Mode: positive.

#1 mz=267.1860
strong (>30%): 166.0656 [C12H8N+] 183.0921 [C12H11N2+ (C6H12 lost)] 224.9791 267.1861 [C18H23N2+ precursor]
medium (5-30%): 137.0703 178.8212 220.0641
weak (<5%): 57.0708 [C4H9+] 169.2185
Assignment: Ion C18H23N2+, likely [M+H]+ of C18H22N2; structure open. (p = 0.71). tR 7.3 min.
Candidates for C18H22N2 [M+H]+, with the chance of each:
- CC(C)CC(C)N=C1C=CC(=Nc2ccccc2)C=C1: 0.16
- none of these: 0.84

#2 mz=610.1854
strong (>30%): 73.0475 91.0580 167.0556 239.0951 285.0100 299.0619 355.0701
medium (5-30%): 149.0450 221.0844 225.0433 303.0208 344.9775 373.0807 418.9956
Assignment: Likely siloxane background ion. (p = 0.95). tR 7.3 min.

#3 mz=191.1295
strong (>30%): 123.0921 [C7H11N2+ (C3H4N2 lost)] 191.1294 [C10H15N4+ precursor]
medium (5-30%): 69.0455 [C3H5N2+] 81.0454 [C4H5N2+]
weak (<5%): 82.0531 90.9484 105.9636 149.9617 167.9736
Assignment: [M+H]+ of C10H14N4; best candidate, uncertain: 1-(4-imidazol-1-ylbutyl)imidazole, c1cn(CCCCn2ccnc2)cn1. Likely class: Azoles. (p = 0.67). tR 7.4 min.
Candidates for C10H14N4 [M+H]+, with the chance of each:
- 1-(4-imidazol-1-ylbutyl)imidazole, c1cn(CCCCn2ccnc2)cn1: 0.67
- 2-[4-(1H-imidazol-2-yl)butyl]-1H-imidazole, c1c[nH]c(CCCCc2ncc[nH]2)n1: 0.06
- none of these: 0.27

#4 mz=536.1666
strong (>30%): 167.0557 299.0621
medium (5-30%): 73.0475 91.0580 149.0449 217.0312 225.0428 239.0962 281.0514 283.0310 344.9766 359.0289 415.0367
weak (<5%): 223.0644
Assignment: Likely siloxane background ion. (p = 0.95). tR 7.4 min.

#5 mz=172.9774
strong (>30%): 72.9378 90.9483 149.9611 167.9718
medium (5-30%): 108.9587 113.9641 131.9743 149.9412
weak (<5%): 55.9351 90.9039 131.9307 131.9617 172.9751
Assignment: Likely inorganic or metal-containing ion. (p = 0.80). tR 7.4 min.

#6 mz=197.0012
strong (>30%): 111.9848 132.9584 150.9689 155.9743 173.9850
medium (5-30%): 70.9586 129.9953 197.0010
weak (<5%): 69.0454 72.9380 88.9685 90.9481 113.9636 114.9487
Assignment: Likely inorganic or metal-containing ion. (p = 0.80). tR 7.4 min.

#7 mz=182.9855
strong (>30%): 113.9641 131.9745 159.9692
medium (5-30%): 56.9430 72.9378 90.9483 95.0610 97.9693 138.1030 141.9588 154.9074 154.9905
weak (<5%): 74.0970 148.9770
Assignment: Likely inorganic or metal-containing ion. (p = 0.80). tR 7.4 min.

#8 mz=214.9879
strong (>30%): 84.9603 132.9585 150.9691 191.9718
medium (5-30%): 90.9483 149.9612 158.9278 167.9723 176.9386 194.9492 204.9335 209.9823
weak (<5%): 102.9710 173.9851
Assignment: Likely inorganic or metal-containing ion. (p = 0.80). tR 7.4 min.

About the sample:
Instrument: Q Exactive HF
Run type: blank
Dataset: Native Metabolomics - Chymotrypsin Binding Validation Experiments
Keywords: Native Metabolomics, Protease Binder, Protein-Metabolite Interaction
